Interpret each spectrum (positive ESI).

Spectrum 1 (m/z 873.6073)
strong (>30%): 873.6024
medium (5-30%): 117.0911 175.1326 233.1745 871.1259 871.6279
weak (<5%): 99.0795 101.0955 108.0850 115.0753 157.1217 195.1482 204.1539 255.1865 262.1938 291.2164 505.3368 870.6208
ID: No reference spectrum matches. No confident formula. By mass alone: 117.0911 C6H13O2+, 115.0753 C6H11O2+. Elutes at 526 s.

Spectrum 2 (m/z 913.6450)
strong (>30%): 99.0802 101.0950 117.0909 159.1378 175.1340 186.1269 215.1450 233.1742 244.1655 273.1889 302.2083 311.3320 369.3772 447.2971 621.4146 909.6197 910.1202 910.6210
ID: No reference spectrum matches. No confident formula. By mass alone: 159.1378 C9H19O2+, 117.0909 C6H13O2+, 99.0802 C6H11O+. Elutes at 534 s.

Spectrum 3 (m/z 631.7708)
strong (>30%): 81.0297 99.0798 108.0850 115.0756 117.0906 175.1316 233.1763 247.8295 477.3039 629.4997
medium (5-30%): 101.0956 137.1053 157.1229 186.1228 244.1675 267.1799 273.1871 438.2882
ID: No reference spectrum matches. No confident formula. By mass alone: 117.0906 C6H13O2+, 115.0756 C6H11O2+. Elutes at 532 s.

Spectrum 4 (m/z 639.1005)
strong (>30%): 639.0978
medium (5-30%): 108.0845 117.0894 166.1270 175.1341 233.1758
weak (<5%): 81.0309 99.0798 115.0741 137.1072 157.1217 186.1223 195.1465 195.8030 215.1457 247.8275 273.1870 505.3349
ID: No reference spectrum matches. No confident formula. By mass alone: 157.1217 C9H17O2+, 137.1072 C8H13N2+. Elutes at 532 s.

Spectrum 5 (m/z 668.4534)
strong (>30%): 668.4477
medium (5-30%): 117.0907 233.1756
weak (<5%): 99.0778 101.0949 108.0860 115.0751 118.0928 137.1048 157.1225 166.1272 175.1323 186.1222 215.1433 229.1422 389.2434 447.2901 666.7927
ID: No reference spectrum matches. No confident formula. By mass alone: 157.1225 C9H17O2+, 117.0907 C6H13O2+, 115.0751 C6H11O2+. Elutes at 527 s.

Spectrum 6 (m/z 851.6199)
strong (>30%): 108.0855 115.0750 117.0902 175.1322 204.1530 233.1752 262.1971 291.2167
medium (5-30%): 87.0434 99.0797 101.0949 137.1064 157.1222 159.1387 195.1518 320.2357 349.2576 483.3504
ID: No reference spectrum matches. No confident formula. By mass alone: 157.1222 C9H17O2+, 137.1064 C8H13N2+, 115.0750 C6H11O2+, 87.0434 C4H7O2+. Elutes at 529 s.

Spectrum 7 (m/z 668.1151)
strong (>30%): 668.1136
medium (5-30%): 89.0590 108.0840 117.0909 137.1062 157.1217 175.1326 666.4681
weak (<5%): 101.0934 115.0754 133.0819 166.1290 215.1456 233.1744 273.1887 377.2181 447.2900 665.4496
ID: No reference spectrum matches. No confident formula. By mass alone: 157.1217 C9H17O2+, 137.1062 C8H13N2+, 117.0909 C6H13O2+, 115.0754 C6H11O2+, 89.0590 C4H9O2+. Often a marker: 89.0590 (polyethylene glycol unit); isomers are possible. Elutes at 527 s.

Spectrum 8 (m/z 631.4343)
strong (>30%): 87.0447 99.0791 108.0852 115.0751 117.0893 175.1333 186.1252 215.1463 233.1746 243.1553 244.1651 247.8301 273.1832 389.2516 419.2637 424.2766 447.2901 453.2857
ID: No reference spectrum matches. No confident formula. By mass alone: 115.0751 C6H11O2+. Elutes at 534 s.

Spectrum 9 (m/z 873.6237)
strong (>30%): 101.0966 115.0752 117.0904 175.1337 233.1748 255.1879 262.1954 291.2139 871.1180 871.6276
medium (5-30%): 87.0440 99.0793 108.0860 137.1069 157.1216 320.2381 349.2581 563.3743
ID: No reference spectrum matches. No confident formula. By mass alone: 137.1069 C8H13N2+, 115.0752 C6H11O2+, 87.0440 C4H7O2+. Elutes at 525 s.

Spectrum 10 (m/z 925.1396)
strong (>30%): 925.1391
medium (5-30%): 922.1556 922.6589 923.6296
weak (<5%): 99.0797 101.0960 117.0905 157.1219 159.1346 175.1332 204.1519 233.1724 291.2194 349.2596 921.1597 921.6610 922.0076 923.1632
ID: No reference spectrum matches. No confident formula. By mass alone: 157.1219 C9H17O2+, 101.0960 C6H13O+. Elutes at 534 s.

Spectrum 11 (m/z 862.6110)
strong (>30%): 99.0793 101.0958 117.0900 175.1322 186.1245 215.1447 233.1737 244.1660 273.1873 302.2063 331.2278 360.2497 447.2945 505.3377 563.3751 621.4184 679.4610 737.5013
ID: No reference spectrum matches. No confident formula. By mass alone: 101.0958 C6H13O+. Elutes at 527 s.

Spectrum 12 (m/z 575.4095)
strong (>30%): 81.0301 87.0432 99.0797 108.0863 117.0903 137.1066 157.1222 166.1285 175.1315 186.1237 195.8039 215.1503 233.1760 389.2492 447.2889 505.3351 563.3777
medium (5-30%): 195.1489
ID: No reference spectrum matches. No confident formula. By mass alone: 157.1222 C9H17O2+, 137.1066 C8H13N2+, 87.0432 C4H7O2+. Elutes at 530 s.

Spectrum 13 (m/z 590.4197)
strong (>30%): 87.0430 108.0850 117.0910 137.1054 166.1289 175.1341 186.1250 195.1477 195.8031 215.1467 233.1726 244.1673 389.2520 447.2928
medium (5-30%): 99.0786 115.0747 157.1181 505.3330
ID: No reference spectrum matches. No confident formula. By mass alone: 117.0910 C6H13O2+. Elutes at 525 s.

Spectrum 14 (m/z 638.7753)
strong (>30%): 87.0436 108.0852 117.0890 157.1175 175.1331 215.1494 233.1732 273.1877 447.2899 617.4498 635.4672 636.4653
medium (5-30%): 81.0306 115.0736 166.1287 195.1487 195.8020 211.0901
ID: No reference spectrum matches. No confident formula. By mass alone: 87.0436 C4H7O2+. Elutes at 528 s.

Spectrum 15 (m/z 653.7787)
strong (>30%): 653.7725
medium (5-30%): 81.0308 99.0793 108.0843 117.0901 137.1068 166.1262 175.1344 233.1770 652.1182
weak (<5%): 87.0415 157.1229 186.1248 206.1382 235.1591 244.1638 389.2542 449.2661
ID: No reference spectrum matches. No confident formula. By mass alone: 137.1068 C8H13N2+. Elutes at 528 s.
